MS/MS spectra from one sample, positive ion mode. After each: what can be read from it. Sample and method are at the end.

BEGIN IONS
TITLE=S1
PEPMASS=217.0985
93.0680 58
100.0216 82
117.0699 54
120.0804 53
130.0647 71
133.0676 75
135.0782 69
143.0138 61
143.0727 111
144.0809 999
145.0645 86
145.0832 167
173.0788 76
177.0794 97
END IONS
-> Best ion formula, uncertain: C12H13N2O2+. Estimated probability 0.57. Retention time: 106 s.
Assigned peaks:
- 145.0645 = C10H9O+ loss of C2H4N2O
- 144.0809 = C10H10N+ loss of C2H3NO2
- 130.0647 = C9H8N+ loss of C3H5NO2
- 120.0804 = C8H10N+ loss of C4H3NO2
- 117.0699 = C9H9+ loss of C3H4N2O2

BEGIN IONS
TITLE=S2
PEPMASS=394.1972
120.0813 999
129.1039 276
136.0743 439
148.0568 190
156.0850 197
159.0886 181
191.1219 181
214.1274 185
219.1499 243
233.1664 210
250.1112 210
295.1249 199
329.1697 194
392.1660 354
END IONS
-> Small ions: 120.0813 C8H10N+. Retention time: 109 s.

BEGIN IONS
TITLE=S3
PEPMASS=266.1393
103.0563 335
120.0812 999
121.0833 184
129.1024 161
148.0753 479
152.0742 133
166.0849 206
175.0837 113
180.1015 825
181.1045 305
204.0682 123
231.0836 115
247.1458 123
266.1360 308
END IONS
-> Best ion formula, uncertain: C14H20NO4+. Estimated probability 0.89. Retention time: 113 s.
Assigned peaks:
- 266.1360 = C14H20NO4+ (precursor)
- 180.1015 = C10H14NO2+ loss of C4H6O2
- 166.0849 = C9H12NO2+ loss of C5H8O2
- 148.0753 = C9H10NO+ loss of C5H10O3
- 120.0812 = C8H10N+ loss of C6H10O4

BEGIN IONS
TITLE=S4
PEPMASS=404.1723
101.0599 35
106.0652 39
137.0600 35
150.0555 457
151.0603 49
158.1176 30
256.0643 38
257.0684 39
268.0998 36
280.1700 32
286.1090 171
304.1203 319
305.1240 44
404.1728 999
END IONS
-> Small ions: 106.0652 C7H8N+. Ranked ion formulas (unconfirmed): C18H30NO7S+, score 0.17. Retention time: 118 s.

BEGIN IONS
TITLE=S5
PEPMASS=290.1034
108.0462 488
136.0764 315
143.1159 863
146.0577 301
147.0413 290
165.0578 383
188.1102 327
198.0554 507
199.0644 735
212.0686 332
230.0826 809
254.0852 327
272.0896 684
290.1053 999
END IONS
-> Neutral losses: C2H4O2 to 230.0826. Small ions: 136.0764 C8H10NO+. Retention time: 124 s.

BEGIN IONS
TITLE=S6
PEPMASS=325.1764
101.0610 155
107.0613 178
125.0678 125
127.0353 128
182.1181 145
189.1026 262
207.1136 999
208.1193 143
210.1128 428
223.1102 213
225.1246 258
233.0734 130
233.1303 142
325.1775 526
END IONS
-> Best ion formula, uncertain: C16H25N2O5+. This scan alone may not settle the call. Estimated probability 0.77. Retention time: 125 s.
Assigned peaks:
- 325.1775 = C16H25N2O5+ (precursor)
- 225.1246 = C11H17N2O3+ loss of C5H8O2
- 210.1128 = C11H16NO3+ loss of C5H9NO2
- 207.1136 = C11H15N2O2+ loss of C5H10O3
- 189.1026 = C11H13N2O+ loss of C5H12O4
- 182.1181 = C10H16NO2+ loss of C6H9NO3
- 107.0613 = C6H7N2+

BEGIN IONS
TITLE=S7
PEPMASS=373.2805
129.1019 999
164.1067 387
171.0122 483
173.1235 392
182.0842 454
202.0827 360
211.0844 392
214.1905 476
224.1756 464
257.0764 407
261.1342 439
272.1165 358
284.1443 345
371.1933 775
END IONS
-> Ion formula C18H37N4O4+; adduct and structure open. This scan alone may not settle the call. Retention time: 129 s.

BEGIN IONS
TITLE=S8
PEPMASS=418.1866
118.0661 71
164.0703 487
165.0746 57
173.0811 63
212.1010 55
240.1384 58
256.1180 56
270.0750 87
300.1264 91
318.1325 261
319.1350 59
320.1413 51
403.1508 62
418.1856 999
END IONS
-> Small ions: 118.0661 C8H8N+. Retention time: 131 s.

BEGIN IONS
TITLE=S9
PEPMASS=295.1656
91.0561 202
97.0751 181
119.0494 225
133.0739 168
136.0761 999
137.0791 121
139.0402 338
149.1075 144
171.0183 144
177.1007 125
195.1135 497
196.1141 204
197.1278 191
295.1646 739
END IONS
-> Likely formula C15H22N2O4 ([M+H]+, ion C15H23N2O4+). Estimated probability 0.84. Retention time: 135 s.
Assigned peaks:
- 295.1646 = C15H23N2O4+ (precursor)
- 197.1278 = C10H17N2O2+ loss of C5H6O2
- 195.1135 = C10H15N2O2+ loss of C5H8O2
- 177.1007 = C10H13N2O+ loss of C5H10O3
- 149.1075 = C9H13N2+ loss of C6H10O4
- 136.0761 = C8H10NO+ loss of C7H13NO3
- 119.0494 = C8H7O+ loss of C7H16N2O3
- 97.0751 = C5H9N2+ loss of C10H14O4

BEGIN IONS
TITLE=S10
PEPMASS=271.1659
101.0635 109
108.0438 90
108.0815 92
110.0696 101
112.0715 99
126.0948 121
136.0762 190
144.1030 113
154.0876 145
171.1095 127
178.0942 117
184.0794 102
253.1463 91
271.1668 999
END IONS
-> Best ion formula, uncertain: C13H23N2O4+. This scan alone may not settle the call. Retention time: 136 s.

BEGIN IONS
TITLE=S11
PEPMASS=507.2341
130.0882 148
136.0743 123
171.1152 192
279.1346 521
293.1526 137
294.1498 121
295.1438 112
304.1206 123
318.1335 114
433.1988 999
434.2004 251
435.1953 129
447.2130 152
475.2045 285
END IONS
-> Neutral losses: CH4O to 475.2045, C2H4O2 to 447.2130. Retention time: 136 s.

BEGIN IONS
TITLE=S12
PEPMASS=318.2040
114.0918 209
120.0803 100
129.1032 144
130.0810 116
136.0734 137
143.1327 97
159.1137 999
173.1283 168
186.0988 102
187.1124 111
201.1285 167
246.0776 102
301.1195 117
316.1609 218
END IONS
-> Best ion formula, uncertain: C14H28N3O5+. This scan alone may not settle the call. Estimated probability 0.84. Retention time: 138 s.
Assigned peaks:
- 187.1124 = C13H15O+ loss of CH13N3O4
- 173.1283 = C8H17N2O2+ loss of C6H11NO3
- 159.1137 = C7H15N2O2+ loss of C7H13NO3
- 129.1032 = C6H13N2O+ loss of C8H15NO4
- 120.0803 = C8H10N+ loss of C6H18N2O5
- 114.0918 = C6H12NO+

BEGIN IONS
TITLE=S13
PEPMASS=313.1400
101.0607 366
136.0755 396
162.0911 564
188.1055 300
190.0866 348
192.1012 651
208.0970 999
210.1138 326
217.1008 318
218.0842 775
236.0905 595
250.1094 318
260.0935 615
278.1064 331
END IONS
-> Best ion formula, uncertain: C14H21N2O6+. This scan alone may not settle the call. Estimated probability 0.76. Retention time: 140 s.
Assigned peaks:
- 236.0905 = C12H14NO4+ loss of C2H7NO2
- 208.0970 = C11H14NO3+ loss of C3H7NO3
- 192.1012 = C11H14NO2+ loss of C3H7NO4
- 190.0866 = C11H12NO2+ loss of C3H9NO4
- 188.1055 = C12H14NO+ loss of C2H7NO5
- 162.0911 = C10H12NO+ loss of C4H9NO5
- 136.0755 = C8H10NO+ loss of C6H11NO5
- 101.0607 = C5H9O2+

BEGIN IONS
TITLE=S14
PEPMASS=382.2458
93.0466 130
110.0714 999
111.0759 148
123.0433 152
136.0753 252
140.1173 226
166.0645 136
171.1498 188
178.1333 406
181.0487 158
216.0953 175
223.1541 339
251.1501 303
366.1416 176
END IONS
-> Best ion formula, uncertain: C18H32N5O4+. This scan alone may not settle the call. Estimated probability 0.74. Retention time: 143 s.
Assigned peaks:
- 251.1501 = C12H19N4O2+ loss of C6H13NO2
- 223.1541 = C11H19N4O+ loss of C7H13NO3
- 181.0487 = C9H9O4+
- 178.1333 = C10H16N3+
- 171.1498 = C9H19N2O+
- 166.0645 = C12H8N+
- 140.1173 = C7H14N3+
- 136.0753 = C8H10NO+
- 123.0433 = C7H7O2+
- 110.0714 = C5H8N3+
Possible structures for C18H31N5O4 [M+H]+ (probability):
- CC(C)CC(NC(=O)C(CC(C)C)NC(=O)C(N)Cc1cnc[nH]1)C(=O)O: 9%
- CCC(C)C(NC(=O)C(NC(=O)C(N)Cc1cnc[nH]1)C(C)CC)C(=O)O: 8%
- CC(C)CC(N)C(=O)NC(Cc1cnc[nH]1)C(=O)NC(CC(C)C)C(=O)O: 7%
- CCC(C)C(NC(=O)C(N)Cc1cnc[nH]1)C(=O)NC(CC(C)C)C(=O)O: 5%
- CCC(C)C(NC(=O)C(Cc1cnc[nH]1)NC(=O)C(N)CC(C)C)C(=O)O: 4%
- none of these: 67%

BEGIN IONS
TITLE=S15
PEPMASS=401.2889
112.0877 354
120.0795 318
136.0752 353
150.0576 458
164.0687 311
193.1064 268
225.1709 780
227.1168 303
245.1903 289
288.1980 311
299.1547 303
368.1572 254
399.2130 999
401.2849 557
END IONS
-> Best ion formula, uncertain: C18H37N6O4+. This scan alone may not settle the call. Retention time: 144 s.

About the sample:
Organisms in the study include: Homo sapiens, Rattus norvegicus
Mass spectrometer: maXis
Preparation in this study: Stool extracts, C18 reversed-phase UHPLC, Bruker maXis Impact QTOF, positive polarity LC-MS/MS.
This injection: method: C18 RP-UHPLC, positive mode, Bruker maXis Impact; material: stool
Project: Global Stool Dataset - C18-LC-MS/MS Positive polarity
